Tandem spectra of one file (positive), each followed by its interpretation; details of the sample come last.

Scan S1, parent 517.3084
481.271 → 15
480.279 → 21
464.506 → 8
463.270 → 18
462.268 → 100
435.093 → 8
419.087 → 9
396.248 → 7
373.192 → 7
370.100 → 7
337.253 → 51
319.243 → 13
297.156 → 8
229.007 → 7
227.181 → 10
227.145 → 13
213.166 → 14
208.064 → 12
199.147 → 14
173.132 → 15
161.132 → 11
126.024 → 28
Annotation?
Unknown. Eluted at 3.3 min.

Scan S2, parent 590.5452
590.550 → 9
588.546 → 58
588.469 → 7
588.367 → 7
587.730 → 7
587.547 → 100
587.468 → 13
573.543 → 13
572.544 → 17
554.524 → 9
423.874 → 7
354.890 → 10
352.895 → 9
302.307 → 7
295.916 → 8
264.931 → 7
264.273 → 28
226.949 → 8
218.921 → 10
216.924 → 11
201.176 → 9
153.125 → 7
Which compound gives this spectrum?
Tentative composition C36H73NNaO3+. Another ion of the same compound would help confirm this. Some main peaks are unassigned, so the spectrum may be mixed. Eluted at 9.9 min.

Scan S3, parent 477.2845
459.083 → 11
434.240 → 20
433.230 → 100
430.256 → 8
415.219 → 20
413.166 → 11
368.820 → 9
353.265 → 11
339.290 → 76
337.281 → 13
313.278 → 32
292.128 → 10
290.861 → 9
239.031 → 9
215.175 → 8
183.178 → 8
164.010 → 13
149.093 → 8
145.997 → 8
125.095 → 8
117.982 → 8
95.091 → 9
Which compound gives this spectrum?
Tentative composition C27H41O7+. The call may need more than this one scan. Eluted at 6.0 min.

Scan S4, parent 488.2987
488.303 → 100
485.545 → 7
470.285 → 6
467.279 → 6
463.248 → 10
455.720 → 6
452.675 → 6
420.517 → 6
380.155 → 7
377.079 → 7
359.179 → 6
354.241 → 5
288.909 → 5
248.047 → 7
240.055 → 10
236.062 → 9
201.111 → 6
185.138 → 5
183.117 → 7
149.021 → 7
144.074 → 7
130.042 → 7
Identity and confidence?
Tentative composition C26H43NNaO6+. Eluted at 3.6 min.

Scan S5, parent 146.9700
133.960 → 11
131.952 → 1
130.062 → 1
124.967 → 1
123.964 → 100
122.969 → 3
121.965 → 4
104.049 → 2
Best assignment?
Reads as inorganic or metal-containing ion. Eluted at 10.3 min.

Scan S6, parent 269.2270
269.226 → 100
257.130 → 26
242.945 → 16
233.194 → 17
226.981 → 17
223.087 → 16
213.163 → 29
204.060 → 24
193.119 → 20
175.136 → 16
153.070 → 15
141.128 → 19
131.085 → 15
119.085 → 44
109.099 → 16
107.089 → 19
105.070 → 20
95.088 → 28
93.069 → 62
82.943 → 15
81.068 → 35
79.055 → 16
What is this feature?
Tentative composition C20H29+. Eluted at 7.1 min.

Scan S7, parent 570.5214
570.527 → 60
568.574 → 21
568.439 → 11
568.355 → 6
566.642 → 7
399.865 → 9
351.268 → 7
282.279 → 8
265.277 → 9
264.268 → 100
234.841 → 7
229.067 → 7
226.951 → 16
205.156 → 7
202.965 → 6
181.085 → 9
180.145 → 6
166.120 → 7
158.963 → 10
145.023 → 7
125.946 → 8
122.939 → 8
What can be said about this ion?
Tentatively the lipid Cer 38:4;O2 (C38H69NO3, [M+H-H2O]+). This scan alone may not settle the call. Eluted at 9.7 min.
Peak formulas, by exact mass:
  264.268: C18H34N+
  282.279: C18H36NO+
  570.527: C38H68NO2+ (precursor)

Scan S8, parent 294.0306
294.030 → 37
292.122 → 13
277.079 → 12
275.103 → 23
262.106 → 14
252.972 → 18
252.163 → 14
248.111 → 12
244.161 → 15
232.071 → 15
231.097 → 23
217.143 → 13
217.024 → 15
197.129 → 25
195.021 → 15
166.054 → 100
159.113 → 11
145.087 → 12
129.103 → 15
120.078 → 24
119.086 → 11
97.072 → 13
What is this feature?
Tentative composition C10H13KN3O3S+. Another ion of the same compound would help confirm this. Eluted at 0.7 min.

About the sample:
Species: Homo sapiens
Instrument: impact
Sample: material: feces; method: C18 reverse phase, ESI positive, Maxis Impact HD; extract: ethanol-water (9:1); clinical group: healthy; time: day 6
Data set: Malawi Legume Study
Tags: Stool, metabolomics
Repository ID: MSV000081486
